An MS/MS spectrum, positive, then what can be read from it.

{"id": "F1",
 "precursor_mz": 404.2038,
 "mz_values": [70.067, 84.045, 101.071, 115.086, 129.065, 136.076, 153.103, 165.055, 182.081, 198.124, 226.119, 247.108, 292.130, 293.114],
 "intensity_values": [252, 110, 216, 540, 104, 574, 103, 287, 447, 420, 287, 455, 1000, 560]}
By mass alone: 136.076 C8H10NO+, 129.065 C5H9N2O2+, 115.086 C5H11N2O+, 101.071 C4H9N2O+. Often a marker: 136.076 (tyrosine immonium); isomers are possible. It comes off at 0.8 min.

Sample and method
Species: Mus musculus
Mass spectrometer: impact
Study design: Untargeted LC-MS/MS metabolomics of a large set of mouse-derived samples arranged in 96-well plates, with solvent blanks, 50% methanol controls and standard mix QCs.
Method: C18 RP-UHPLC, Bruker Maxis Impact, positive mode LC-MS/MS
